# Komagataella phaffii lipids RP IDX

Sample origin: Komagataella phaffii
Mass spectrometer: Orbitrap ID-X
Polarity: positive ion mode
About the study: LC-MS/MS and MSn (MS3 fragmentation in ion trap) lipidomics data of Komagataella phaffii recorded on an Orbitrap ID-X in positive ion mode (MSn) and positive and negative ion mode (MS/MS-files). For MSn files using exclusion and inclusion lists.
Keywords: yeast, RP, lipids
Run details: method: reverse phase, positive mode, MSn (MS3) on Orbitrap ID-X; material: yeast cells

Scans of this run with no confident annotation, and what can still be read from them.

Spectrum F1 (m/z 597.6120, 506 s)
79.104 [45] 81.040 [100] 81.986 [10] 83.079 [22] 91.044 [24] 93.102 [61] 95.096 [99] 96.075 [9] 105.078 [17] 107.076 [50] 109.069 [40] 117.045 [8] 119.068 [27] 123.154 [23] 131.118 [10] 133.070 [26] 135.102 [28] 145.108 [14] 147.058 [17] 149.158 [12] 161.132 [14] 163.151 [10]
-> Small ions: 161.132 C12H17+, 145.108 C5H13N4O+, 131.118 C6H15N2O+.

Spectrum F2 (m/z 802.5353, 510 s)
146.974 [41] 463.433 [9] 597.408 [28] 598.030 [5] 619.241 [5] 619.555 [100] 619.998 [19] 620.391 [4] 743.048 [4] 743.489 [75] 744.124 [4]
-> Ion formula C44H78NNaO8P+; adduct and structure open. This scan alone may not settle the call.

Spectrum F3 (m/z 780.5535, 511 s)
375.211 [4] [C29H27+] 500.446 [15] [C33H58NO2+] 501.388 [7] 502.031 [4] 502.392 [16] 504.320 [8] 508.856 [4] 518.272 [15] 518.825 [5] 520.494 [21] 577.049 [4] 597.844 [12] 644.681 [12] 693.475 [5] 709.285 [5] 712.745 [4] 721.537 [100] [C42H76NO6P+•] 722.721 [6] 737.422 [6]
-> A weak lead: PC 36:5, C44H78NO8P, [M+H]+.

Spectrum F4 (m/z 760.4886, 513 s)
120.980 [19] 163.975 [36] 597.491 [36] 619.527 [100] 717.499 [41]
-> Best ion formula, uncertain: C41H72NNaO8P+.

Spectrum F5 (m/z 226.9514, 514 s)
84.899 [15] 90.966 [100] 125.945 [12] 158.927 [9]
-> Likely inorganic or metal-containing ion.

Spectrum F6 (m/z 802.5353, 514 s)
146.997 [39] 163.068 [4] 463.239 [11] 619.614 [100] 619.993 [11] 620.672 [6] 715.500 [8] 743.462 [89] [C41H69NaO8P+ (loss of C3H9N)] 744.011 [4] 744.654 [8] 746.716 [6]
-> Best ion formula, uncertain: C44H78NNaO8P+.

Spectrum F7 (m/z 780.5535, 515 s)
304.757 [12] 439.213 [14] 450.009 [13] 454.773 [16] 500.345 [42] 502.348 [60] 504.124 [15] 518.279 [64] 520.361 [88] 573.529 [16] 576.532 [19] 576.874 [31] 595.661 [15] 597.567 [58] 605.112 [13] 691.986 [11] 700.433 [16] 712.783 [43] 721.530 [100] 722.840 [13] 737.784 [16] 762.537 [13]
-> Best ion formula, uncertain: C44H79NO8P+. Much of the strong signal is not assigned to this ion.

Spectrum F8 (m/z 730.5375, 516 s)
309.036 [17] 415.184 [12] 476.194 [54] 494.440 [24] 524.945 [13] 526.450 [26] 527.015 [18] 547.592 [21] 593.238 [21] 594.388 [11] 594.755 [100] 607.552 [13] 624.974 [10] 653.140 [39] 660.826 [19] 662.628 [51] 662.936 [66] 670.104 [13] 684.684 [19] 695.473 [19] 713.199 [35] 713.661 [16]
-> Best ion formula, uncertain: C40H77NO8P+. Much of the strong signal is not assigned to this ion.
